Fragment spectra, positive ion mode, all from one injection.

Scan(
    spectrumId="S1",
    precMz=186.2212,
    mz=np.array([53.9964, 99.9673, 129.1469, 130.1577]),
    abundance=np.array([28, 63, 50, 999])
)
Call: Fragments with one fitting formula: 130.1577 C8H20N+. Candidate ion formulas, none certain: C12H28N+ 0.43. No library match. Observed at 480 s.

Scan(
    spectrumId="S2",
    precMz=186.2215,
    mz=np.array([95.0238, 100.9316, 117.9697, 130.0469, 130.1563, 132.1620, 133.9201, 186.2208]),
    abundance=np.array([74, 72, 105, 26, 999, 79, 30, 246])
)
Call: Tentative composition C12H28N+. This scan alone may not settle the call. Much of the strong signal is not assigned to this ion. Observed at 456 s.

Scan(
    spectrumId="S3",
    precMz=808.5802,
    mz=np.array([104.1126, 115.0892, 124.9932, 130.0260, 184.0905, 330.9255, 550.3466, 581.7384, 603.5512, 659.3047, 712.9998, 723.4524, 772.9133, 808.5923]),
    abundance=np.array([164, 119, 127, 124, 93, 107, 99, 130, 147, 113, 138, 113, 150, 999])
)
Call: Tentative composition C46H83NO8P+. This scan alone may not settle the call. Observed at 521 s.

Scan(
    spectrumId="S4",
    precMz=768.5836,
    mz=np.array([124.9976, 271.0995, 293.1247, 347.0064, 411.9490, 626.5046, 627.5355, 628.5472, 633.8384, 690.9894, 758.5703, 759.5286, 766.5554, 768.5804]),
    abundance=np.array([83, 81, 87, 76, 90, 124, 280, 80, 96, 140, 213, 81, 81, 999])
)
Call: A weak lead: PC O-36:4, C44H82NO7P, [M+H]+. Observed at 507 s.

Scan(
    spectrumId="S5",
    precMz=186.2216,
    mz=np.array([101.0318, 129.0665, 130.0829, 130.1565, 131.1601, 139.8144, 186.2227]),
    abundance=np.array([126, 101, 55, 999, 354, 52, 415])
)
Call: Tentative composition C12H28N+. This scan alone may not settle the call. Much of the strong signal is not assigned to this ion. Observed at 483 s.

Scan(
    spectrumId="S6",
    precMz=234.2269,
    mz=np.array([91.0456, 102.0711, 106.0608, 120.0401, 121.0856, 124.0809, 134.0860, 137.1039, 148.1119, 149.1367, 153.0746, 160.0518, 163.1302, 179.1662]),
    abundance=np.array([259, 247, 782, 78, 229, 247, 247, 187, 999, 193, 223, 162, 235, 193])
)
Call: No confident formula. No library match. Observed at 464 s.

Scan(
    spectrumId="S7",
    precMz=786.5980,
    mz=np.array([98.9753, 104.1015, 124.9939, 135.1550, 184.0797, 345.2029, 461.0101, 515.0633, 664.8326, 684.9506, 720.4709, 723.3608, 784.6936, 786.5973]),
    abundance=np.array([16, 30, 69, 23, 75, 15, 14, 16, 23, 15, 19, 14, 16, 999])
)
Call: Ion formula C44H85NO8P+; adduct and structure open. This scan alone may not settle the call. Observed at 505 s.

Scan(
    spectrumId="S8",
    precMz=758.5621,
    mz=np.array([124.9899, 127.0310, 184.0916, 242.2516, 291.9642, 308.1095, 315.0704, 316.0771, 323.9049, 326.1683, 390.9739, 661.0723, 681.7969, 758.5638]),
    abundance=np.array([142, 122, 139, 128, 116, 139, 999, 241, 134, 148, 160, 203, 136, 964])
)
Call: Tentative composition C42H81NO8P+. This scan alone may not settle the call. Observed at 428 s.

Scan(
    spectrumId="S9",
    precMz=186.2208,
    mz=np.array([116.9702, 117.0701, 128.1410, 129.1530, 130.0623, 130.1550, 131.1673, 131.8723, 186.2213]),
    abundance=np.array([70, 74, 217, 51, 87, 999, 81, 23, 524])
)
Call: Ion formula C12H28N+; adduct and structure open. This scan alone may not settle the call. Much of the strong signal is not assigned to this ion. Observed at 447 s.

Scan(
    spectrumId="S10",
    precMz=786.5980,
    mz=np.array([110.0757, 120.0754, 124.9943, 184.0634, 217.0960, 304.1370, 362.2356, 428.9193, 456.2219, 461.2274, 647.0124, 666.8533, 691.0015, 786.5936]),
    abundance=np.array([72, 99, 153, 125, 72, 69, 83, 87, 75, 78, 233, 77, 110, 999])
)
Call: Tentative composition C44H85NO8P+. This scan alone may not settle the call. Observed at 476 s.

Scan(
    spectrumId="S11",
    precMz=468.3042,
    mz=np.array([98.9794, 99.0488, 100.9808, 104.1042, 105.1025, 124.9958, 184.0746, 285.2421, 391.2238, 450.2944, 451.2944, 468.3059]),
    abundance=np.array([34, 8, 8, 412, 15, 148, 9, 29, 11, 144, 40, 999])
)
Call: Ion formula C22H47NO7P+; adduct and structure open. This scan alone may not settle the call. Observed at 542 s.

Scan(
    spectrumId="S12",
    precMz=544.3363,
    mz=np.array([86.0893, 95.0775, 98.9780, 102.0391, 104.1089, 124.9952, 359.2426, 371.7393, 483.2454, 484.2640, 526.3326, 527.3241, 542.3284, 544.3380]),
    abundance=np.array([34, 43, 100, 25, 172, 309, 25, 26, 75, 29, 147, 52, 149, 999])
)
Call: Tentative composition C28H51NO7P+. Observed at 558 s.

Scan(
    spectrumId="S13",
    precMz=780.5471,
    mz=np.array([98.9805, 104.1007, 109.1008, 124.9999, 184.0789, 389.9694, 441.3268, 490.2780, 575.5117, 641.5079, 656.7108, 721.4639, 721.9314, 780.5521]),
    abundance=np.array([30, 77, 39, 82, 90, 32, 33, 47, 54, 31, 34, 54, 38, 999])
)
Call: Tentative composition C42H80NNaO8P+. Observed at 542 s.

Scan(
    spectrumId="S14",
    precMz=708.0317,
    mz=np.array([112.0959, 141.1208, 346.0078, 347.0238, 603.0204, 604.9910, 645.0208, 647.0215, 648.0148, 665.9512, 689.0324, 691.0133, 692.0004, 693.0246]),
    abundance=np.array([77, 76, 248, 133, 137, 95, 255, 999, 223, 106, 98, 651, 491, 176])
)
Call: Precursor loses C2H4O2 to 648.0148. No confident formula. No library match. Observed at 434 s.

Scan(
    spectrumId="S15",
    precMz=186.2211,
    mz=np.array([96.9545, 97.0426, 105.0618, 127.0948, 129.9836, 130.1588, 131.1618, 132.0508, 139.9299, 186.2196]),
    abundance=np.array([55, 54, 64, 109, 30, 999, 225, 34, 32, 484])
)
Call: Ion formula C12H28N+; adduct and structure open. This scan alone may not settle the call. Confidence 0.90. Observed at 444 s.
Fragment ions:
  186.2196 precursor
  130.1588 C8H20N+ (C4H8 lost)

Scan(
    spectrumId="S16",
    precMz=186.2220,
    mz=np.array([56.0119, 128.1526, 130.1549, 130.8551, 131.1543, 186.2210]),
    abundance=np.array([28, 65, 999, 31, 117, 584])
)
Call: Tentative composition C12H28N+. Much of the strong signal is not assigned to this ion. Observed at 437 s.

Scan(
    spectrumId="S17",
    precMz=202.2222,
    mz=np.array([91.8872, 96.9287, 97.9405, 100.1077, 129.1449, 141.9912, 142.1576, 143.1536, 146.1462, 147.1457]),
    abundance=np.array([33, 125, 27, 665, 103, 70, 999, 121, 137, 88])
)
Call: No confident formula. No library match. Observed at 525 s.

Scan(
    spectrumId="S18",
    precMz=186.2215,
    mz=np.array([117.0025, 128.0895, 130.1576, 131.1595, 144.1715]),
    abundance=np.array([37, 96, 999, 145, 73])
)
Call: Tentative composition C12H28N+. Likely class: Organonitrogen compounds. Confidence 0.68. Observed at 484 s.
Fragment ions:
  130.1576 C8H20N+ (C4H8 lost)

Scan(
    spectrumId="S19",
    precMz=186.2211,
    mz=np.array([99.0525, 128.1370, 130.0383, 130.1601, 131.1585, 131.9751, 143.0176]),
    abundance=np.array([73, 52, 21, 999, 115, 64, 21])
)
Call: Ion formula C12H28N+; adduct and structure open. This scan alone may not settle the call. Observed at 452 s.

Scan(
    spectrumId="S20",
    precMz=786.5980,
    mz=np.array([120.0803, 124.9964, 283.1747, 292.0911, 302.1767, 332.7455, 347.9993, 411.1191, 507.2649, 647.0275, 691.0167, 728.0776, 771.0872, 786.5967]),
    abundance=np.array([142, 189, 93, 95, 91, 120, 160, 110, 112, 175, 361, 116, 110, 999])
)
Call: Tentative composition C44H85NO8P+. This scan alone may not settle the call. Observed at 478 s.

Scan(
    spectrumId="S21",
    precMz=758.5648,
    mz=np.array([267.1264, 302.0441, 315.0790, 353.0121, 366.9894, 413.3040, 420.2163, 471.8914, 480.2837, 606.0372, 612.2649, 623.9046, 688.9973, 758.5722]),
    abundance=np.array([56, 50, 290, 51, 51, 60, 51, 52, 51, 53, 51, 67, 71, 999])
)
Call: Tentative composition C42H81NO8P+. Observed at 434 s.

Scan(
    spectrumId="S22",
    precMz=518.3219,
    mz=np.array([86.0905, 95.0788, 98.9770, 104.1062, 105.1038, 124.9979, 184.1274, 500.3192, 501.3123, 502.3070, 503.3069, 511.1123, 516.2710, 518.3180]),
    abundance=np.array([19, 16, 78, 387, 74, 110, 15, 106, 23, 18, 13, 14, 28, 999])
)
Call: A weak lead: LPC 18:3, C26H48NO7P, [M+H]+. Confidence 0.65. Observed at 548 s.
Fragment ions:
  518.3180 precursor
  124.9979 C2H6O4P+
  104.1062 C5H14NO+

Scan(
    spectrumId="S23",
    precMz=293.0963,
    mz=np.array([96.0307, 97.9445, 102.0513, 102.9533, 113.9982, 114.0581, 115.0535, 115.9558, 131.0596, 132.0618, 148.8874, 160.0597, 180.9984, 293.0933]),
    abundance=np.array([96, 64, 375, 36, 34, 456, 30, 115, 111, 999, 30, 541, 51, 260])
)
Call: Ion formula C10H17N2O8+; adduct and structure open. This scan alone may not settle the call. Observed at 416 s.

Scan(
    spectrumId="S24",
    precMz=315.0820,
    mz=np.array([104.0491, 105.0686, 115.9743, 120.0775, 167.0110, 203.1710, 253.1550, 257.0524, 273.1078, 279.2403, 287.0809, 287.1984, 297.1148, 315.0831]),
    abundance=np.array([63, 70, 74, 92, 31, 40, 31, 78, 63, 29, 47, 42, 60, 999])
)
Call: Fragments with one fitting formula: 104.0491 C7H6N+. Candidate ion formulas, none certain: C12H15N2O8+ 0.09. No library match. Observed at 489 s.

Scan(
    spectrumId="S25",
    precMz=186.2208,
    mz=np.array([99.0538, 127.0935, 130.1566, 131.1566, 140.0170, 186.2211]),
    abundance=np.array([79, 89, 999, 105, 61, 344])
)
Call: Tentative composition C12H28N+. This scan alone may not settle the call. Much of the strong signal is not assigned to this ion. Observed at 472 s.

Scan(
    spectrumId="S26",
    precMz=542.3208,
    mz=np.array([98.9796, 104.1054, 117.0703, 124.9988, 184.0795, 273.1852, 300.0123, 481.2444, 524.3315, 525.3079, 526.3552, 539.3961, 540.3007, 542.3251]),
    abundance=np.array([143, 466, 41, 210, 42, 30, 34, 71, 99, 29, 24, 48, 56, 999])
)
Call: Ion C28H49NO7P+, likely [M+H]+ of C28H48NO7P; structure open. Confidence 0.80. Observed at 548 s.
Fragment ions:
  542.3251 precursor
  273.1852 C18H25O2+
  124.9988 C2H6O4P+
  117.0703 C9H9+
  104.1054 C5H14NO+

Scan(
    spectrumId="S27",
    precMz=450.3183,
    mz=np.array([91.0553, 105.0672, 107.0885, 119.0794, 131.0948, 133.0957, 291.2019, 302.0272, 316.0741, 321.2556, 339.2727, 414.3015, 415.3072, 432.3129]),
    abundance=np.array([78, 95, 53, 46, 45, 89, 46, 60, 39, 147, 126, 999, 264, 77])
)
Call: [M+H]+ of C26H43NO5; best candidate, uncertain: glycodeoxycholic acid, CC(CCC(=O)NCC(=O)O)C1CCC2C3CCC4CC(O)CCC4(C)C3CC(O)C12C. Likely class: Steroids and steroid derivatives. This scan alone may not settle the call. Confidence 0.53. Observed at 513 s.
Fragment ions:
  414.3015 C26H40NO3+ (2 H2O lost)
  321.2556 C24H33+
Possible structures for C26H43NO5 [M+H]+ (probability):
  glycodeoxycholic acid, CC(CCC(=O)NCC(=O)O)C1CCC2C3CCC4CC(O)CCC4(C)C3CC(O)C12C: 53%
  Glycohyodeoxycholic acid, CC(CCC(=O)NCC(=O)O)C1CCC2C3CC(O)C4CC(O)CCC4(C)C3CCC12C: 6%
  something else: 41%

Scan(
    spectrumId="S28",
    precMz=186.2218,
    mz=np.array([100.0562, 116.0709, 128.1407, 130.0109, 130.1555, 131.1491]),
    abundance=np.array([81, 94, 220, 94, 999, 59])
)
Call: Tentative composition C12H28N+. This scan alone may not settle the call. Much of the strong signal is not assigned to this ion. Observed at 477 s.

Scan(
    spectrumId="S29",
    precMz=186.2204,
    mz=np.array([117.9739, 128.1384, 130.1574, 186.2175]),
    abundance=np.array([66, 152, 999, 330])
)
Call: Ion formula C12H28N+; adduct and structure open. Likely class: Organonitrogen compounds. This scan alone may not settle the call. Confidence 0.95. Observed at 443 s.
Fragment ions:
  130.1574 C8H20N+ (C4H8 lost)

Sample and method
Species: Homo sapiens
Instrument: micrOTOF-Q II
Study design: Metabolomics and lipidomics of cells infected with SARS-CoV-2 to find biomarkers of the inflammatory condition.
Method: HPLC-MS, micrOTOF-Q II
Title: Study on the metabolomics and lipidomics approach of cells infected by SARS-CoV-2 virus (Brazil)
Tags: mass spectrometry, metabolomics, lipidomics, SARS-CoV-2
